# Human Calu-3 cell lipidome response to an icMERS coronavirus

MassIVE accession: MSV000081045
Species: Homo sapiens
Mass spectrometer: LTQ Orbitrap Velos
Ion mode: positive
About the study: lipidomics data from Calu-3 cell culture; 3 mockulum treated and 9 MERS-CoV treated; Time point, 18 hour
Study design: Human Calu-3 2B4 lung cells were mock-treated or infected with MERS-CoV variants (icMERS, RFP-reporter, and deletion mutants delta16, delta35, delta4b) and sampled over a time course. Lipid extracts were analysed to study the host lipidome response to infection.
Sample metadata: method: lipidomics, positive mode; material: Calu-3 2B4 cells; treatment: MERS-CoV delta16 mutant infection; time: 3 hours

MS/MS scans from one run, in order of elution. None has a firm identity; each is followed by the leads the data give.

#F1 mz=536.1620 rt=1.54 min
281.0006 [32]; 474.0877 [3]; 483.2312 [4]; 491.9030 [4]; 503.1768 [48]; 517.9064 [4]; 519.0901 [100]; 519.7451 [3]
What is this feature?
Reads as siloxane background ion. A better scan would help confirm this.

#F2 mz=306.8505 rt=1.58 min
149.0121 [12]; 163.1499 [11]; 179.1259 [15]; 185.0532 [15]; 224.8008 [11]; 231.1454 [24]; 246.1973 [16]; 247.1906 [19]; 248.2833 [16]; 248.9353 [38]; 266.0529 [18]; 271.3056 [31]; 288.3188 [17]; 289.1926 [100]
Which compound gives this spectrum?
Reads as inorganic or metal-containing ion. A better scan would help confirm this.

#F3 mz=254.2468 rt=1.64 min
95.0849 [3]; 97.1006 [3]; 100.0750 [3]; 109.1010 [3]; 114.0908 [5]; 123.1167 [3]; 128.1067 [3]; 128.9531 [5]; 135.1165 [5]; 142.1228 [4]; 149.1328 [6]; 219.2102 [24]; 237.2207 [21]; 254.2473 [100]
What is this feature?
C16H32NO+; most likely C16H31NO as [M+H]+. No structure assigned. Class: Fatty Acyls.
Annotated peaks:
m/z 95.0849 C7H11+
m/z 97.1006 C7H13+
m/z 100.0750 C5H10NO+
m/z 109.1010 C8H13+
m/z 114.0908 C6H12NO+
m/z 123.1167 C9H15+
m/z 128.1067 C7H14NO+
m/z 135.1165 C10H15+
m/z 142.1228 C8H16NO+
m/z 219.2102 C16H27+ loss of H2O + NH3
m/z 237.2207 C16H29O+ loss of NH3
m/z 254.2473 C16H32NO+ precursor

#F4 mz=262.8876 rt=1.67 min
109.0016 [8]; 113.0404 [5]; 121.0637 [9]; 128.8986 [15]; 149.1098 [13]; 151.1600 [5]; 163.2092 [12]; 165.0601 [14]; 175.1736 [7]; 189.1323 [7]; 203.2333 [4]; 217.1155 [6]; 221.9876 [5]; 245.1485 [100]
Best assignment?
Reads as inorganic or metal-containing ion. A better scan would help confirm this.

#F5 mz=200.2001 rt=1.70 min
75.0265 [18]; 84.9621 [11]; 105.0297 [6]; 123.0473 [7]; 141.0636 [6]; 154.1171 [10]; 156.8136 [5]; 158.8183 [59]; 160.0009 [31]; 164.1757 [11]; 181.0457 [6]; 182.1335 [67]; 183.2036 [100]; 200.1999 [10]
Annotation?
Tentative composition C12H26NO+. A better scan would help confirm this. Some main peaks are unassigned, so the spectrum may be mixed.

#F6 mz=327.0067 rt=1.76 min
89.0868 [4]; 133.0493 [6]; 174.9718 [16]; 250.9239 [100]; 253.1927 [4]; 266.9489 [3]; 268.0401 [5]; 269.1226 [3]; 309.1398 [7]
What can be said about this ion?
Tentative composition C9H19Cl3O4P+. A better scan would help confirm this. Some main peaks are unassigned, so the spectrum may be mixed.

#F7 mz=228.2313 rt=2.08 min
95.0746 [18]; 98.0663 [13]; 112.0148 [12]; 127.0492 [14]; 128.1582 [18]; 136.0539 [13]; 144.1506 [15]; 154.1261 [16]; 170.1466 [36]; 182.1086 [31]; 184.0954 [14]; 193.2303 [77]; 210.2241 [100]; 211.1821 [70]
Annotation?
No formula scored well. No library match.

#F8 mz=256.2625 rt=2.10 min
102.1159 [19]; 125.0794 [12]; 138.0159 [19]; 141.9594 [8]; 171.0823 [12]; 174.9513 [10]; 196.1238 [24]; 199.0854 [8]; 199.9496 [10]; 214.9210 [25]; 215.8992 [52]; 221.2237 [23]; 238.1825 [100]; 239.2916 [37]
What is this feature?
Tentative composition C16H34NO+. A better scan would help confirm this. Some main peaks are unassigned, so the spectrum may be mixed.
